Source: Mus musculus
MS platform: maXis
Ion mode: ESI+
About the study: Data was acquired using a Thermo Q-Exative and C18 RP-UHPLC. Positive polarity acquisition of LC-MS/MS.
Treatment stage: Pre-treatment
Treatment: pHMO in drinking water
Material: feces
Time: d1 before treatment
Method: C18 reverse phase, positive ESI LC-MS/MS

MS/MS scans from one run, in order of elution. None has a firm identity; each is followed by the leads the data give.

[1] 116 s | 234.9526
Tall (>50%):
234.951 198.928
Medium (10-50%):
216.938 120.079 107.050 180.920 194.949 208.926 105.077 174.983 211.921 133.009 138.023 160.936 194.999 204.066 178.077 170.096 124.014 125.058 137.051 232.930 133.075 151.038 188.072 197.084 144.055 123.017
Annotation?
Neutral losses: 3 H2O to 180.920. Formula: undetermined. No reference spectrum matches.

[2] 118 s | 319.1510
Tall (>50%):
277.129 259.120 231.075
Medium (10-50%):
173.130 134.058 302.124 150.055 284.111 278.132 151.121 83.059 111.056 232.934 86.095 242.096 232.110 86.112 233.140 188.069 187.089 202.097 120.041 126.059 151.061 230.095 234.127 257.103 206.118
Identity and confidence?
Best ion formula, uncertain: C14H19N6O3+. A better scan would help confirm this.
Peak assignments: m/z 86.095 C5H12N+; m/z 111.056 C5H7N2O+; m/z 150.055 C8H8NO2+ (loss of C6H11N5O); m/z 202.097 C11H12N3O+ (loss of C3H7N3O2); m/z 233.140 C12H17N4O+ (loss of C2H2N2O2); m/z 257.103 C13H13N4O2+ (loss of CH6N2O); m/z 259.120 C13H15N4O2+ (loss of CH4N2O); m/z 277.129 C13H17N4O3+ (loss of CH2N2); m/z 302.124 C14H16N5O3+ (loss of NH3)

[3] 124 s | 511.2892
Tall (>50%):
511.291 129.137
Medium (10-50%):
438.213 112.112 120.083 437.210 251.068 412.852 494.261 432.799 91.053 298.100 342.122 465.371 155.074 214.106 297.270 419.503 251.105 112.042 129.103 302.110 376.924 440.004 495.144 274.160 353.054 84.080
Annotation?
Neutral losses: NH3 to 494.261. Low-mass fragments fit 129.103 C6H13N2O+, 112.112 C7H14N+, 84.080 C5H10N+. Commonly read as 84.080 (lysine or pipecolate immonium), though other structures fit. Formula: undetermined. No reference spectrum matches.

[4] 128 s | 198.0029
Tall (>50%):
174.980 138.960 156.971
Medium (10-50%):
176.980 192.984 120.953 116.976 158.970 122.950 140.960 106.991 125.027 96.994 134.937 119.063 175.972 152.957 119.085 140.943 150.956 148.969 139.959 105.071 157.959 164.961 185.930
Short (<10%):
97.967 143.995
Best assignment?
Formula: undetermined. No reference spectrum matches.

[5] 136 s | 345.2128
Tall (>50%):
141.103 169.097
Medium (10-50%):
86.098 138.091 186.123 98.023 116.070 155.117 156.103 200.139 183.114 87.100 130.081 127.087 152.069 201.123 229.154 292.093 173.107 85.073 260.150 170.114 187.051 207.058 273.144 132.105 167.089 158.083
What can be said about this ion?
Likely formula C15H28N4O5 ([M+H]+, ion C15H29N4O5+). A better scan would help confirm this.
Ranked candidates for C15H28N4O5 [M+H]+: Asn-Val-Leu, CC(C)CC(NC(=O)C(NC(=O)C(N)CC(N)=O)C(C)C)C(=O)O (17%); Asn-Val-Ile, CCC(C)C(NC(=O)C(NC(=O)C(N)CC(N)=O)C(C)C)C(=O)O (5%); something else (78%)
Peak assignments: m/z 98.023 C4H4NO2+; m/z 116.070 C5H10NO2+; m/z 127.087 C6H11N2O+; m/z 138.091 C8H12NO+; m/z 141.103 C7H13N2O+; m/z 155.117 C8H15N2O+ (loss of C7H14N2O4); m/z 169.097 C8H13N2O2+ (loss of C7H16N2O3); m/z 173.107 C11H13N2+ (loss of C4H16N2O5); m/z 183.114 C9H15N2O2+ (loss of C6H14N2O3); m/z 186.123 C8H16N3O2+ (loss of C7H13NO3); m/z 187.051 C10H7N2O2+ (loss of C5H22N2O3); m/z 200.139 C9H18N3O2+ (loss of C6H11NO3); m/z 201.123 C9H17N2O3+ (loss of C6H12N2O2); m/z 229.154 C11H21N2O3+ (loss of C4H8N2O2); m/z 260.150 C12H22NO5+ (loss of C3H7N3); m/z 273.144 C12H21N2O5+ (loss of C3H8N2)

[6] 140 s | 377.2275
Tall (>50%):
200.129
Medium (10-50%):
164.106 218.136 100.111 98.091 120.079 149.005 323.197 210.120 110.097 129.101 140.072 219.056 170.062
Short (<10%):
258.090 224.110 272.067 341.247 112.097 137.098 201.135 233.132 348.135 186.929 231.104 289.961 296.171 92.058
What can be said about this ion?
Likely formula C17H32N2O7 ([M+H]+, ion C17H33N2O7+). A better scan would help confirm this.
Peak assignments: m/z 100.111 C6H14N+; m/z 110.097 C7H12N+; m/z 129.101 C6H13N2O+; m/z 164.106 C10H14NO+; m/z 200.129 C10H18NO3+ (loss of C7H15NO4); m/z 296.171 C12H26NO7+ (loss of C5H7N); m/z 323.197 C17H27N2O4+ (loss of 3 H2O)

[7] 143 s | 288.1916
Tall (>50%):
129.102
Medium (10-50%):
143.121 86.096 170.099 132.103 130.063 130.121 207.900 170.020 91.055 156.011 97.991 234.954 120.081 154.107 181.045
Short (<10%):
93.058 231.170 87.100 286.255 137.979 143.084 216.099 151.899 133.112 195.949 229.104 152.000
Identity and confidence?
Best ion formula, uncertain: C13H26N3O4+.
Ranked candidates for C13H25N3O4 [M+H]+: Gly-Val-Ile, CCC(C)C(NC(=O)C(NC(=O)CN)C(C)C)C(=O)O (7%); Gly-Val-Leu, CC(C)CC(NC(=O)C(NC(=O)CN)C(C)C)C(=O)O (6%); Gly-Ile-Val, CCC(C)C(NC(=O)CN)C(=O)NC(C(=O)O)C(C)C (5%); Gly-Leu-Val, CC(C)CC(NC(=O)CN)C(=O)NC(C(=O)O)C(C)C (4%); something else (78%)
Peak assignments: m/z 86.096 C5H12N+; m/z 91.055 C7H7+ (loss of C6H19N3O4); m/z 120.081 C8H10N+ (loss of C5H16N2O4); m/z 129.102 C6H13N2O+ (loss of C7H13NO3); m/z 132.103 C6H14NO2+ (loss of C7H12N2O2); m/z 216.099 C8H14N3O4+ (loss of C5H12); m/z 231.170 C11H23N2O3+ (loss of C2H3NO)

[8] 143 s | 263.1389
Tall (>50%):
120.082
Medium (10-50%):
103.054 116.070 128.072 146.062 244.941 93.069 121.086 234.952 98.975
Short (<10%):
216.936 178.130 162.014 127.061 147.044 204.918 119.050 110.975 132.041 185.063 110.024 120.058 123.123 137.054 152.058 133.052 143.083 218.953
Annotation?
Likely formula C14H18N2O3 ([M+H]+, ion C14H19N2O3+). Class: Carboxylic acids and derivatives.
Peak assignments: m/z 93.069 C7H9+ (loss of C7H10N2O3); m/z 103.054 C8H7+ (loss of C6H12N2O3); m/z 110.024 C5H4NO2+ (loss of C9H15NO); m/z 116.070 C5H10NO2+ (loss of C9H9NO); m/z 119.050 C8H7O+ (loss of C6H12N2O2); m/z 120.082 C8H10N+ (loss of C6H9NO3); m/z 128.072 C6H10NO2+ (loss of C8H9NO); m/z 147.044 C9H7O2+ (loss of C5H12N2O)

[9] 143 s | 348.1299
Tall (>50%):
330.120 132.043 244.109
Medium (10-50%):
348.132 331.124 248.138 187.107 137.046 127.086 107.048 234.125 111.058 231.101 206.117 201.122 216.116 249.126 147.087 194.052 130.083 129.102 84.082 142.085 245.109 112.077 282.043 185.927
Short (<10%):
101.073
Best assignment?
Neutral losses: H2O to 330.120. Formula: undetermined. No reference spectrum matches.

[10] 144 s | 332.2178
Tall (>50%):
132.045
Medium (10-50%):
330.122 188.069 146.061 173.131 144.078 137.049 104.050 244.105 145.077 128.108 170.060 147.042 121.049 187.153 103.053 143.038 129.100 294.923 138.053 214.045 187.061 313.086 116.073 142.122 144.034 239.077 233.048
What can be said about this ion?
Likely formula C15H29N3O5 ([M+H]+, ion C15H30N3O5+). A better scan would help confirm this.
Ranked candidates for C15H29N3O5 [M+H]+: Thr-Val-Ile, CCC(C)C(NC(=O)C(NC(=O)C(N)C(C)O)C(C)C)C(=O)O (15%); Thr-Val-Leu, CC(C)CC(NC(=O)C(NC(=O)C(N)C(C)O)C(C)C)C(=O)O (14%); something else (71%)
Peak assignments: m/z 104.050 C7H6N+; m/z 121.049 C4H9O4+; m/z 128.108 C7H14NO+; m/z 132.045 C8H6NO+; m/z 142.122 C8H16NO+ (loss of C7H14N2O4); m/z 146.061 C9H8NO+ (loss of C6H22N2O4); m/z 170.060 C11H8NO+ (loss of C4H22N2O4); m/z 173.131 C13H17+ (loss of C2H13N3O5); m/z 187.061 C8H11O5+ (loss of C7H19N3)

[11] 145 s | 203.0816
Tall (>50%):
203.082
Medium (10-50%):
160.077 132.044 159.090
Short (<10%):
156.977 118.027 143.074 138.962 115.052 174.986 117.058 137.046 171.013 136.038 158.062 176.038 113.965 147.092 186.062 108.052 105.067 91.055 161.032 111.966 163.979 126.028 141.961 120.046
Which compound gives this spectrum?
[M+H]+ of C11H10N2O2; best candidate, uncertain: Tolimidone, Cc1cccc(Oc2cnc(=O)[nH]c2)c1.

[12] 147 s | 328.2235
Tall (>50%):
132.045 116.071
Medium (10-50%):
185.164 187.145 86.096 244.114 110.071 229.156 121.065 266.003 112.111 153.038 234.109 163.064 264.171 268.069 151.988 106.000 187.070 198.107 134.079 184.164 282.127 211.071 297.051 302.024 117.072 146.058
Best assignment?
Best ion formula, uncertain: C16H30N3O4+. A better scan would help confirm this.
Ranked candidates for C16H29N3O4 [M+H]+: Ile-Val-Pro, CCC(C)C(N)C(=O)NC(C(=O)N1CCCC1C(=O)O)C(C)C (10%); Val-Ile-Pro, CCC(C)C(NC(=O)C(N)C(C)C)C(=O)N1CCCC1C(=O)O (9%); Leu-Val-Pro, CC(C)CC(N)C(=O)NC(C(=O)N1CCCC1C(=O)O)C(C)C (9%); Val-Leu-Pro, CC(C)CC(NC(=O)C(N)C(C)C)C(=O)N1CCCC1C(=O)O (6%); something else (66%)
Peak assignments: m/z 86.096 C5H12N+; m/z 110.071 C5H8N3+; m/z 112.111 C7H14N+; m/z 116.071 C5H10NO2+; m/z 121.065 C8H9O+; m/z 132.045 C8H6NO+ (loss of C8H24N2O3); m/z 185.164 C10H21N2O+ (loss of C6H9NO3); m/z 187.070 C7H11N2O4+ (loss of C9H19N); m/z 187.145 C9H19N2O2+ (loss of C7H11NO2); m/z 229.156 C11H21N2O3+ (loss of C5H9NO); m/z 264.171 C14H22N3O2+ (loss of C2H8O2)

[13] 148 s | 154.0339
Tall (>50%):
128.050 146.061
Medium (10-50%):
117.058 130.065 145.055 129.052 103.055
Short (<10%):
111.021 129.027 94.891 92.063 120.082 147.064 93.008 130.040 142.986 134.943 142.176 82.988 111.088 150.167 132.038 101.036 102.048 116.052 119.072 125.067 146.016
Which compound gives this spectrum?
Formula: undetermined. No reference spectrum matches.

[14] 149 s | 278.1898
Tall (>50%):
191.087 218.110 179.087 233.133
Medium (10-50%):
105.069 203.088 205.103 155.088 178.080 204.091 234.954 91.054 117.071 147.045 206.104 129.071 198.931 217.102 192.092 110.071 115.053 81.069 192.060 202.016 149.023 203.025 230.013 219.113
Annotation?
Composition C20H24N+; not identified further. Much of the strong signal is not assigned to this ion.

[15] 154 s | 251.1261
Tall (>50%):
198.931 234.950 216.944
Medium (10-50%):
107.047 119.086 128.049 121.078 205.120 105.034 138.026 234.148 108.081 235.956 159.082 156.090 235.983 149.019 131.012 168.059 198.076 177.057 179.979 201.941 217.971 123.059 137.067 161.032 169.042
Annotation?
Neutral losses: CH2O2 to 205.120. Low-mass fragments fit 128.049 C9H6N+, 108.081 C7H10N+. Formula: undetermined. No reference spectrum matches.
